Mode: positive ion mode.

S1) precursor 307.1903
55.0186 (60, C3H3O+), 55.0551 (86, C4H7+), 57.0706 (343, C4H9+), 67.0550 (88, C5H7+), 69.0706 (86, C5H9+), 71.0860 (60, C5H11+), 81.0706 (154, C6H9+), 83.0862 (95, C6H11+), 93.0704 (107, C7H9+), 95.0861 (206, C7H11+), 104.0624 (204, C8H8+•), 105.0703 (82, C8H9+), 107.0858 (94, C8H11+), 109.1016 (131, C8H13+ loss of C10H14O4), 111.0806 (61, C7H11O+ loss of C11H16O3), 119.0860 (177, C9H11+ loss of C9H16O4), 121.1015 (100, C9H13+ loss of C9H14O4), 133.1012 (91, C10H13+ loss of C8H14O4), 135.1163 (72, C10H15+ loss of C8H12O4), 145.1013 (75, C11H13+ loss of C7H14O4), 147.1173 (69, C11H15+ loss of C7H12O4), 149.0961 (94, C10H13O+ loss of C8H14O3), 159.1172 (74, C12H15+ loss of C6H12O4), 173.1321 (66, C13H17+ loss of C5H10O4), 175.0754 (192, C11H11O2+ loss of C7H16O2), 175.1125 (89, C12H15O+ loss of C6H12O3), 177.0910 (451, C11H13O2+ loss of C7H14O2), 187.1487 (125, C14H19+ loss of C4H8O4), 191.1065 (96, C12H15O2+ loss of C6H12O2), 205.1590 (283, C14H21O+ loss of C4H6O3), 219.1017 (999, C13H15O3+ loss of C5H12O), 219.1387 (112, C14H19O2+ loss of C4H8O2), 233.1536 (394, C15H21O2+ loss of C3H6O2), 247.1698 (215, C16H23O2+ loss of C2H4O2), 275.1642 (237, C17H23O3+ loss of CH4O), 275.1973 (66)
Likely formula C18H26O4 ([M+H]+, ion C18H27O4+). Retention 627 s.

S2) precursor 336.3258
55.0549 (301, C4H7+), 57.0706 (361, C4H9+), 67.0549 (476, C5H7+), 69.0705 (731, C5H9+), 71.0863 (196, C5H11+), 79.0547 (130, C6H7+), 81.0704 (961, C6H9+), 83.0861 (695, C6H11+), 86.0604 (82, C4H8NO+), 91.0547 (87, C7H7+), 93.0703 (207, C7H9+), 95.0860 (999, C7H11+), 97.0650 (147, C6H9O+), 97.1016 (530, C7H13+), 100.0760 (154, C5H10NO+), 105.0703 (125, C8H9+), 107.0859 (132, C8H11+), 109.1015 (644, C8H13+), 111.0807 (92, C7H11O+), 111.1173 (173, C8H15+), 114.0917 (132, C6H12NO+), 119.0858 (186, C9H11+), 121.1014 (288, C9H13+), 123.1171 (304, C9H15+), 133.1012 (205, C10H13+), 135.1169 (223, C10H15+), 137.1328 (137, C10H17+ loss of C12H25NO), 147.1174 (120, C11H15+ loss of C11H27NO), 149.1326 (101, C11H17+ loss of C11H25NO), 151.1480 (85, C11H19+ loss of C11H23NO), 161.1326 (133, C12H17+ loss of C10H25NO), 163.1480 (87, C12H19+ loss of C10H23NO), 217.8837 (124), 301.2890 (272, C22H37+ loss of H2O + NH3), 319.2994 (375), 336.3275 (179, C22H42NO+ (precursor))
Tentatively the lipid FA 22:2 amide (C22H41NO, [M+H]+). Retention 636 s.

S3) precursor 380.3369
57.0706 (343, C4H9+), 69.0702 (53, C5H9+), 71.0860 (321, C5H11+), 74.0971 (157), 85.1016 (209, C6H13+), 89.0602 (999), 95.0856 (41, C7H11+), 107.0708 (75, C4H11O3+), 133.0859 (316), 151.0966 (47, C6H15O4+), 177.1129 (72), 195.1228 (144, C8H19O5+ loss of C12H27N), 219.1035 (79)
Likely 3,6,9,12-Tetraoxatetracosan-1-ol, CCCCCCCCCCCCOCCOCCOCCOCCO or a close isomer (C20H42O5, [M+NH4]+). Retention 633 s.
Structure candidates for C20H42O5 [M+NH4]+, most likely first: 3,6,9,12-Tetraoxatetracosan-1-ol, CCCCCCCCCCCCOCCOCCOCCOCCO, p=0.80; 2-[2-[2-[2-(5-methylundecoxy)ethoxy]ethoxy]ethoxy]ethanol, CCCCCCC(C)CCCCOCCOCCOCCOCCO, p=0.05; none of these, p=0.15

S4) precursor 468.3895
74.0970 (102), 89.0602 (999), 133.0860 (462), 177.1122 (110), 283.1750 (131, C12H27O7+ loss of C12H27N)
Likely formula C24H50O7 ([M+NH4]+, ion C24H54NO7+). Class: Organooxygen compounds. Retention 623 s.
Structure candidates for C24H50O7 [M+NH4]+, most likely first: Hexaethylene glycol monododecyl ether, CCCCCCCCCCCCOCCOCCOCCOCCOCCOCCO, p=0.15; CCCCCCCCCCC(C)OCCOCCOCCOCCOCCOCCO (in silico), p=0.05; CCCCCCCC(CCCC)OCCOCCOCCOCCOCCOCCO, p=0.04; none of these, p=0.76

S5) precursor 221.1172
57.0706 (541, C4H9+ loss of C9H8O3), 67.0549 (71, C5H7+ loss of C8H10O3), 69.0705 (65, C5H9+ loss of C8H8O3), 71.0499 (119, C4H7O+ loss of C9H10O2), 81.0704 (168, C6H9+ loss of C7H8O3), 93.0702 (102, C7H9+ loss of C6H8O3), 95.0860 (181, C7H11+ loss of C6H6O3), 105.0703 (129, C8H9+ loss of C5H8O3), 107.0858 (163, C8H11+ loss of C5H6O3), 109.1017 (123, C8H13+ loss of C5H4O3), 119.0859 (180, C9H11+ loss of C4H6O3), 121.0651 (63, C8H9O+ loss of C5H8O2), 121.1013 (73, C9H13+ loss of C4H4O3), 123.0810 (68, C8H11O+ loss of C5H6O2), 133.0650 (151, C9H9O+ loss of C4H8O2), 133.1013 (160, C10H13+ loss of C3H4O3), 137.0598 (254, C8H9O2+ loss of C5H8O), 137.0963 (78, C9H13O+ loss of C4H4O2), 147.0441 (64, C9H7O2+ loss of C4H10O), 147.0805 (124, C10H11O+ loss of C3H6O2), 147.1167 (174, C11H15+ loss of C2H2O3), 151.0759 (74, C9H11O2+ loss of C4H6O), 153.0911 (201, C9H13O2+ loss of C4H4O), 161.0963 (810, C11H13O+ loss of C2H4O2), 161.1317 (109), 165.0548 (920, C9H9O3+ loss of C4H8), 165.0908 (335, C10H13O2+ loss of C3H4O), 175.1122 (194, C12H15O+ loss of CH2O2), 179.0710 (125, C10H11O3+ loss of C3H6), 179.1068 (999, C11H15O2+ loss of C2H2O), 179.1432 (94), 193.1587 (258), 203.1070 (86, C13H15O2+ loss of H2O), 203.1438 (105), 203.1790 (95), 221.1172 (803, C13H17O3+ (precursor))
The ion is C13H17O3+. A better scan would help confirm this. Retention 608 s.

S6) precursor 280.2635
55.0549 (383, C4H7+), 57.0706 (279, C4H9+), 67.0549 (597, C5H7+), 69.0705 (822, C5H9+), 71.0862 (165, C5H11+), 79.0548 (119, C6H7+), 81.0705 (980, C6H9+ loss of C12H25NO), 83.0861 (709, C6H11+ loss of C12H23NO), 86.0606 (112, C4H8NO+ loss of C14H26), 91.0547 (124, C7H7+ loss of C11H27NO), 93.0704 (244, C7H9+ loss of C11H25NO), 95.0860 (999, C7H11+ loss of C11H23NO), 97.0653 (145, C6H9O+ loss of C12H25N), 97.1017 (486, C7H13+ loss of C11H21NO), 100.0761 (165, C5H10NO+ loss of C13H24), 105.0703 (150, C8H9+ loss of C10H25NO), 107.0860 (214, C8H11+ loss of C10H23NO), 109.1016 (642, C8H13+ loss of C10H21NO), 111.0808 (132, C7H11O+ loss of C11H23N), 111.1173 (127, C8H15+ loss of C10H19NO), 114.0918 (153, C6H12NO+ loss of C12H22), 119.0859 (227, C9H11+ loss of C9H23NO), 121.1015 (264, C9H13+ loss of C9H21NO), 123.1170 (294, C9H15+ loss of C9H19NO), 133.1013 (261, C10H13+ loss of C8H21NO), 135.1171 (169, C10H15+ loss of C8H19NO), 137.1328 (135, C10H17+ loss of C8H17NO), 147.1171 (214, C11H15+ loss of C7H19NO), 149.1326 (154, C11H17+ loss of C7H17NO), 151.1479 (103, C11H19+ loss of C7H15NO), 161.1326 (179), 163.1482 (119, C12H19+ loss of C6H15NO), 175.1483 (130), 245.2263 (366, C18H29+ loss of H2O + NH3), 263.2369 (350, C18H31O+ loss of NH3), 280.2631 (199, C18H34NO+ (precursor))
Tentatively the lipid FA 18:2 amide (C18H33NO, [M+H]+). Retention 599 s.

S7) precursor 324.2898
55.0186 (266, C3H3O+), 55.0549 (263, C4H7+), 57.0343 (100, C3H5O+), 57.0706 (347, C4H9+), 62.0606 (94), 67.0549 (586, C5H7+), 69.0706 (519, C5H9+), 71.0497 (104, C4H7O+), 71.0860 (227, C5H11+), 79.0548 (201, C6H7+), 81.0705 (999, C6H9+), 83.0495 (119, C5H7O+), 83.0861 (516, C6H11+), 85.1018 (111, C6H13+), 93.0703 (349, C7H9+), 95.0860 (951, C7H11+), 97.0651 (117, C6H9O+), 97.1018 (285, C7H13+), 107.0858 (350, C8H11+), 109.1016 (473, C8H13+), 119.0855 (91, C9H11+), 121.1015 (387, C9H13+), 123.1173 (244, C9H15+), 131.0853 (123, C10H11+ loss of C10H27NO2), 133.1010 (95, C10H13+ loss of C10H25NO2), 135.1168 (327, C10H15+ loss of C10H23NO2), 137.1326 (102, C10H17+ loss of C10H21NO2), 149.0961 (110, C10H13O+ loss of C10H25NO), 149.1330 (259, C11H17+ loss of C9H21NO2), 153.1273 (127, C10H17O+ loss of C10H21NO), 155.1428 (153, C10H19O+ loss of C10H19NO), 167.1434 (279, C11H19O+ loss of C9H19NO), 279.2685 (195, C19H35O+ loss of CH3NO), 289.2530 (214, C20H33O+ loss of H2O + NH3), 292.1625 (121), 307.2627 (538)
Likely formula C20H34O2 ([M+NH4]+, ion C20H38NO2+). Retention 622 s.

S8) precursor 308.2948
55.0549 (305, C4H7+), 57.0707 (265, C4H9+), 67.0548 (431, C5H7+), 69.0705 (784, C5H9+), 71.0864 (159, C5H11+), 79.0548 (136, C6H7+), 81.0704 (862, C6H9+), 83.0860 (584, C6H11+), 85.1017 (79, C6H13+), 91.0550 (168, C7H7+), 93.0704 (201, C7H9+), 95.0859 (999, C7H11+), 97.0652 (140, C6H9O+), 97.1017 (460, C7H13+), 100.0761 (97, C5H10NO+), 105.0704 (150, C8H9+), 107.0858 (225, C8H11+), 109.1016 (544, C8H13+ loss of C12H25NO), 111.0808 (108, C7H11O+ loss of C13H27N), 111.1173 (179, C8H15+ loss of C12H23NO), 114.0918 (139, C6H12NO+ loss of C14H26), 119.0857 (147, C9H11+ loss of C11H27NO), 121.1013 (300, C9H13+ loss of C11H25NO), 123.1171 (200, C9H15+ loss of C11H23NO), 125.0966 (82, C8H13O+ loss of C12H25N), 128.1074 (122, C7H14NO+ loss of C13H24), 133.1016 (208, C10H13+ loss of C10H25NO), 135.1165 (297, C10H15+ loss of C10H23NO), 137.0969 (91, C9H13O+ loss of C11H25N), 147.1170 (181, C11H15+ loss of C9H23NO), 149.1329 (180, C11H17+ loss of C9H21NO), 161.1327 (205, C12H17+ loss of C8H21NO), 273.2577 (284, C20H33+ loss of H2O + NH3), 291.2685 (515, C20H35O+ loss of NH3), 303.3259 (81), 308.2954 (206, C20H38NO+ (precursor))
Likely formula C20H37NO ([M+H]+, ion C20H38NO+). Retention 606 s.

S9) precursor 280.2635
55.0549 (362, C4H7+), 57.0706 (319, C4H9+), 67.0549 (523, C5H7+), 69.0705 (684, C5H9+), 71.0862 (171, C5H11+), 79.0551 (120, C6H7+), 81.0705 (914, C6H9+ loss of C12H25NO), 83.0861 (704, C6H11+ loss of C12H23NO), 86.0608 (97, C4H8NO+ loss of C14H26), 91.0548 (94, C7H7+ loss of C11H27NO), 93.0703 (253, C7H9+ loss of C11H25NO), 95.0859 (999, C7H11+ loss of C11H23NO), 97.1017 (469, C7H13+ loss of C11H21NO), 100.0761 (144, C5H10NO+ loss of C13H24), 105.0703 (124, C8H9+ loss of C10H25NO), 107.0859 (224, C8H11+ loss of C10H23NO), 109.1015 (578, C8H13+ loss of C10H21NO), 111.0807 (118, C7H11O+ loss of C11H23N), 111.1172 (109, C8H15+ loss of C10H19NO), 114.0915 (132, C6H12NO+ loss of C12H22), 115.0765 (104), 119.0859 (240, C9H11+ loss of C9H23NO), 121.1015 (203, C9H13+ loss of C9H21NO), 123.1171 (378, C9H15+ loss of C9H19NO), 128.1075 (119, C7H14NO+ loss of C11H20), 133.1012 (333, C10H13+ loss of C8H21NO), 135.1173 (167, C10H15+ loss of C8H19NO), 137.0965 (99, C9H13O+ loss of C9H21N), 137.1320 (93, C10H17+ loss of C8H17NO), 147.1168 (198, C11H15+ loss of C7H19NO), 161.1333 (163), 163.1477 (119, C12H19+ loss of C6H15NO), 178.0942 (90), 245.2265 (352, C18H29+ loss of H2O + NH3), 263.2380 (352, C18H31O+ loss of NH3), 280.2636 (208, C18H34NO+ (precursor))
Tentatively the lipid FA 18:2 amide (C18H33NO, [M+H]+). Retention 612 s.

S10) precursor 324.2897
55.0185 (87, C3H3O+), 55.0550 (162, C4H7+), 57.0706 (364, C4H9+), 67.0549 (677, C5H7+), 69.0705 (247, C5H9+), 79.0549 (76, C6H7+), 81.0704 (999, C6H9+), 83.0498 (78, C5H7O+), 83.0861 (220, C6H11+), 85.0654 (72, C5H9O+), 91.0547 (60, C7H7+), 93.0702 (149, C7H9+), 95.0860 (953, C7H11+), 97.0652 (63, C6H9O+), 97.1018 (166, C7H13+), 105.0701 (57, C8H9+), 107.0857 (127, C8H11+), 109.1016 (568, C8H13+), 113.0963 (67, C7H13O+), 119.0859 (88, C9H11+), 121.1013 (174, C9H13+), 123.1171 (250, C9H15+), 125.0963 (173, C8H13O+ loss of C12H25NO), 127.1118 (141, C8H15O+ loss of C12H23NO), 133.1012 (58, C10H13+ loss of C10H25NO2), 135.1168 (153, C10H15+ loss of C10H23NO2), 137.1326 (146, C10H17+ loss of C10H21NO2), 147.1169 (143, C11H15+ loss of C9H23NO2), 149.1326 (70, C11H17+ loss of C9H21NO2), 151.1481 (55, C11H19+ loss of C9H19NO2), 161.1321 (56, C12H17+ loss of C8H21NO2), 163.1483 (63, C12H19+ loss of C8H19NO2), 173.1326 (54, C13H17+ loss of C7H21NO2), 279.2690 (58, C19H35O+ loss of CH3NO), 289.2533 (110, C20H33O+ loss of H2O + NH3), 307.2633 (453, C20H35O2+ loss of NH3)
Likely formula C20H34O2 ([M+NH4]+, ion C20H38NO2+). Retention 611 s.

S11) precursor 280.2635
55.0549 (360, C4H7+), 57.0705 (305, C4H9+), 67.0549 (517, C5H7+), 69.0705 (746, C5H9+), 71.0862 (170, C5H11+), 79.0547 (118, C6H7+), 81.0704 (954, C6H9+ loss of C12H25NO), 83.0861 (673, C6H11+ loss of C12H23NO), 86.0606 (112, C4H8NO+ loss of C14H26), 91.0546 (130, C7H7+ loss of C11H27NO), 93.0703 (219, C7H9+ loss of C11H25NO), 95.0859 (999, C7H11+ loss of C11H23NO), 97.0652 (139, C6H9O+ loss of C12H25N), 97.1016 (422, C7H13+ loss of C11H21NO), 100.0761 (200, C5H10NO+ loss of C13H24), 105.0702 (144, C8H9+ loss of C10H25NO), 107.0859 (230, C8H11+ loss of C10H23NO), 109.1015 (644, C8H13+ loss of C10H21NO), 111.0809 (122, C7H11O+ loss of C11H23N), 111.1170 (122, C8H15+ loss of C10H19NO), 114.0918 (154, C6H12NO+ loss of C12H22), 119.0857 (226, C9H11+ loss of C9H23NO), 121.1014 (237, C9H13+ loss of C9H21NO), 123.1170 (296, C9H15+ loss of C9H19NO), 128.1069 (116, C7H14NO+ loss of C11H20), 133.1012 (281, C10H13+ loss of C8H21NO), 135.1169 (170, C10H15+ loss of C8H19NO), 137.1326 (132, C10H17+ loss of C8H17NO), 147.1169 (228, C11H15+ loss of C7H19NO), 149.1325 (166, C11H17+ loss of C7H17NO), 161.1328 (163), 163.1483 (132, C12H19+ loss of C6H15NO), 175.1481 (111), 245.2263 (412, C18H29+ loss of H2O + NH3), 263.2369 (368, C18H31O+ loss of NH3), 280.2633 (249, C18H34NO+ (precursor))
Tentatively the lipid FA 18:2 amide (C18H33NO, [M+H]+). Retention 631 s.

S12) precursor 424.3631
74.0971 (64), 89.0602 (999), 133.0861 (493), 151.0966 (42, C6H15O4+), 177.1121 (78), 239.1488 (225, C10H23O6+ loss of C12H27N)
Likely Laureth-5, CCCCCCCCCCCCOCCOCCOCCOCCOCCO or a close isomer (C22H46O6, [M+NH4]+). Class: Organooxygen compounds. Retention 624 s.
Structure candidates for C22H46O6 [M+NH4]+, most likely first: Laureth-5, CCCCCCCCCCCCOCCOCCOCCOCCOCCO, p=0.49; CCCCCCCCCCC(C)OCCOCCOCCOCCOCCO, p=0.17; CCCCCCCCCC(CC)OCCOCCOCCOCCOCCO, p=0.09; CCCCCCCC(CCCC)OCCOCCOCCOCCOCCO, p=0.04; none of these, p=0.21

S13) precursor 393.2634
55.0549 (206, C4H7+), 67.0547 (130, C5H7+), 71.0497 (92, C4H7O+), 74.0968 (75), 79.0548 (712, C6H7+), 81.0342 (157, C5H5O+), 81.0705 (255, C6H9+), 83.0495 (89, C5H7O+), 83.0863 (67, C6H11+), 91.0546 (334, C7H7+), 93.0703 (999, C7H9+), 95.0493 (71, C6H7O+), 95.0860 (153, C7H11+), 97.0649 (82, C6H9O+), 105.0703 (333, C8H9+), 107.0492 (192, C7H7O+), 107.0859 (158, C8H11+), 109.0650 (117, C7H9O+), 117.0698 (66, C9H9+), 119.0859 (218, C9H11+), 121.0645 (111, C8H9O+), 121.1014 (408, C9H13+), 123.0803 (94, C8H11O+), 129.0702 (58, C10H9+), 131.0854 (89, C10H11+), 133.0647 (83, C9H9O+), 133.1012 (110, C10H13+), 143.0857 (78, C11H11+), 145.1002 (67), 147.0802 (81, C10H11O+), 147.1163 (68, C11H15+), 149.0964 (201, C10H13O+), 161.1324 (68, C12H17+), 189.1274 (65, C13H17O+), 216.9228 (193), 303.3233 (59)
Likely formula C23H36O5 ([M+H]+, ion C23H37O5+). A better scan would help confirm this. Retention 621 s.

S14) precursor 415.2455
57.0707 (61, C4H9+), 69.0707 (52, C5H9+), 74.0971 (122), 81.0706 (94, C6H9+), 83.0865 (38, C6H11+), 95.0861 (55, C7H11+), 97.0663 (36), 99.0803 (39, C6H11O+), 105.0706 (38, C8H9+), 107.0860 (80, C8H11+), 109.1011 (37, C8H13+), 119.0861 (46, C9H11+), 121.1017 (55, C9H13+), 131.0859 (42, C10H11+), 135.0815 (54, C9H11O+), 135.1164 (44, C10H15+), 145.1012 (59, C11H13+), 159.1171 (38, C12H15+), 190.8245 (34), 303.3393 (46), 335.8390 (37), 364.2850 (38), 415.2488 (999, C23H36NaO5+ (precursor))
Likely formula C23H36O5 ([M+Na]+, ion C23H36NaO5+). Retention 617 s.

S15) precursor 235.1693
57.0706 (335, C4H9+ (*C(C)(C)C)), 123.0443 (22, C7H7O2+ loss of C8H16), 179.1066 (351, C11H15O2+ (*c1cc(C=O)cc(C(C)(C)C)c1O)), 235.1691 (999, C15H23O2+ (precursor))
[M+H]+ of C15H22O2, probably 3,5-Ditert-butyl-4-hydroxybenzaldehyde, CC(C)(C)c1cc(C=O)cc(C(C)(C)C)c1O. Retention 598 s.
Structure candidates for C15H22O2 [M+H]+, most likely first: 3,5-Ditert-butyl-4-hydroxybenzaldehyde, CC(C)(C)c1cc(C=O)cc(C(C)(C)C)c1O, p=0.88; 3,5-Di-tert-butylsalicylaldehyde, CC(C)(C)c1cc(C=O)c(O)c(C(C)(C)C)c1, p=0.06; none of these, p=0.06

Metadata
Source given for the study: environmental samples
Instrument: Q Exactive HF
Preparation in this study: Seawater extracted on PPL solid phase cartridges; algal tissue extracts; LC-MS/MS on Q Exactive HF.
Extract: PPL solid phase extraction
Setting: kelp forest site 1
Material: seawater dissolved organic matter
Water position: Benthos
Project: Non-targeted Metabolomics from Kelp Forest Dissolved Organic Matter
Accession: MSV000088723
